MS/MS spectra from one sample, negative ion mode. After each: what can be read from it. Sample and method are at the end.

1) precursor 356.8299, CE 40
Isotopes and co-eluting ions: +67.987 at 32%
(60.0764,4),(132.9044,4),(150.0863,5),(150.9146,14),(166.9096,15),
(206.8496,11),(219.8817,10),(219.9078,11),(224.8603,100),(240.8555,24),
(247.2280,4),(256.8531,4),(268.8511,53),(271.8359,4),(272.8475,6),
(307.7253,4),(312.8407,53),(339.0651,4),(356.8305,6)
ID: Reads as inorganic or metal-containing ion. Elutes at 81 s.

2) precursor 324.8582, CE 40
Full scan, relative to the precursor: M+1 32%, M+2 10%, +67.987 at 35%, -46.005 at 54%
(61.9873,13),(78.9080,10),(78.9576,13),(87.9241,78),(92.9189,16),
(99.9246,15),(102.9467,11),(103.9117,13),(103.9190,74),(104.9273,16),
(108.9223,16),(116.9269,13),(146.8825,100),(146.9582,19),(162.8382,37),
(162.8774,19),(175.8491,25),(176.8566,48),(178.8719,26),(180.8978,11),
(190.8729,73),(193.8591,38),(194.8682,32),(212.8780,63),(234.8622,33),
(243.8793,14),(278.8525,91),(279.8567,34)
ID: Reads as inorganic or metal-containing ion. Elutes at 81 s.

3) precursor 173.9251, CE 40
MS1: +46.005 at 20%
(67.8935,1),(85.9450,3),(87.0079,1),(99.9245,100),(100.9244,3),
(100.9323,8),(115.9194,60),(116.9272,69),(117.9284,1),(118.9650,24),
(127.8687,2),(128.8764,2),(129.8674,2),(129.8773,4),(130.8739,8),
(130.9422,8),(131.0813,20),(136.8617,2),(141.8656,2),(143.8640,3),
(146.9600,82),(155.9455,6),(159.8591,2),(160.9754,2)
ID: Reads as inorganic or metal-containing ion. Elutes at 81 s.

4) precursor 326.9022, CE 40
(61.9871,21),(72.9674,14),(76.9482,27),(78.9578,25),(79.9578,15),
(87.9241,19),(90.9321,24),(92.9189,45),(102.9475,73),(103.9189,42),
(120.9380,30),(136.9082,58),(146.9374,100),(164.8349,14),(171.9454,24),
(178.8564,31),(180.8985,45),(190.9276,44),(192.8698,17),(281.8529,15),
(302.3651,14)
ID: Reads as inorganic or metal-containing ion. The spectrum may be mixed. Elutes at 82 s.

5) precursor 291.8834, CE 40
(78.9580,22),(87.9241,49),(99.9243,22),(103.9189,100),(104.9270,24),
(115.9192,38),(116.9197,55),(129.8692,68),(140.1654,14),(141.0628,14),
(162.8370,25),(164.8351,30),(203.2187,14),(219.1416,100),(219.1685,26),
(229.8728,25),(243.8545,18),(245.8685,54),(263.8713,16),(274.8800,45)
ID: Reads as inorganic or metal-containing ion. The spectrum may be mixed. Elutes at 82 s.

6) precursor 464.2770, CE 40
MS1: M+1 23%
(62.0934,5),(78.9576,7) O3P-,(191.8275,6),(219.2133,37),(267.2328,100) C17H31O2-,
(283.8010,16),(464.2771,43) C22H43NO7P- precursor
ID: Likely the lipid LPE 17:1 (C22H44NO7P, [M-H]-). A better scan would help confirm this. Elutes at 82 s.

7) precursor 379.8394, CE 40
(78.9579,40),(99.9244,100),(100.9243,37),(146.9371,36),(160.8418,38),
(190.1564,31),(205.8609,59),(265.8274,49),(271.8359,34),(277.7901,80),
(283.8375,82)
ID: Reads as inorganic or metal-containing ion. The spectrum may be mixed. Elutes at 82 s.

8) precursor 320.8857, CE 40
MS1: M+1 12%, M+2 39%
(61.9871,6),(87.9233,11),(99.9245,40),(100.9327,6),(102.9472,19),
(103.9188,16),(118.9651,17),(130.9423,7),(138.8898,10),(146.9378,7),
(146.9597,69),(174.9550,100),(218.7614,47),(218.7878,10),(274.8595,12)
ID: Reads as inorganic or metal-containing ion. Elutes at 82 s.

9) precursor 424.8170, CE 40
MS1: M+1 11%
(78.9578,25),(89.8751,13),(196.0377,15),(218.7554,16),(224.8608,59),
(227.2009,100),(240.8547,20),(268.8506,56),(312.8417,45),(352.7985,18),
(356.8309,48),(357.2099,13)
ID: Reads as inorganic or metal-containing ion. Elutes at 82 s.

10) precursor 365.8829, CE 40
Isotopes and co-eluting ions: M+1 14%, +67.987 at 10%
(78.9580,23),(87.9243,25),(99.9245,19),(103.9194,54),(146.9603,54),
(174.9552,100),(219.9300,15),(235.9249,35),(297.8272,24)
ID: Reads as inorganic or metal-containing ion. Elutes at 83 s.

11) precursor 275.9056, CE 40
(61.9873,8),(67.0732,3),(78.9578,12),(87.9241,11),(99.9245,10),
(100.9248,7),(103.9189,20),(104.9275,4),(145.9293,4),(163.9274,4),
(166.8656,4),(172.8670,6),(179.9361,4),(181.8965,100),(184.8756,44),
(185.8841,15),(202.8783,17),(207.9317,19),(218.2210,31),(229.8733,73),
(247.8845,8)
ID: Reads as inorganic or metal-containing ion. The spectrum may be mixed. Elutes at 83 s.

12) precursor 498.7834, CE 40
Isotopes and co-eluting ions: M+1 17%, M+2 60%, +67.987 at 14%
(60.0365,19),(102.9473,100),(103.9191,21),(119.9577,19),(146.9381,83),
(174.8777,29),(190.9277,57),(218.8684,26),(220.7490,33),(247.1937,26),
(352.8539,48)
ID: Reads as inorganic or metal-containing ion. Elutes at 83 s.

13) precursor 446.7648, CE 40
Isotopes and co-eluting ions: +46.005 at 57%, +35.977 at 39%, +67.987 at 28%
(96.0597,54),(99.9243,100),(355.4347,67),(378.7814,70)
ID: Reads as inorganic or metal-containing ion. A better scan would help confirm this. Elutes at 84 s.

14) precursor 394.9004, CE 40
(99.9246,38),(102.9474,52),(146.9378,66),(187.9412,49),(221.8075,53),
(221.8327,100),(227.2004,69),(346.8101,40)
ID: Reads as inorganic or metal-containing ion. The spectrum may be mixed. Elutes at 84 s.

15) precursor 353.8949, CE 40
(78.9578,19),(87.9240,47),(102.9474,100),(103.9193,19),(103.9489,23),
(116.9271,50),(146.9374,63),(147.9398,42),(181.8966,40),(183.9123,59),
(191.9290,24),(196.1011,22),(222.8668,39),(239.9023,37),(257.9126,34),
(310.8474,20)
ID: Reads as inorganic or metal-containing ion. The spectrum may be mixed. Elutes at 84 s.

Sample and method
Source: Edwardsiella tarda
Acquired on: Agilent 6470A
Strain: ATCC 15947
Material: Bacterial cells
Treatment: control (no arginine)
Medium: M9 minimal medium
Time: 5 h
Sample: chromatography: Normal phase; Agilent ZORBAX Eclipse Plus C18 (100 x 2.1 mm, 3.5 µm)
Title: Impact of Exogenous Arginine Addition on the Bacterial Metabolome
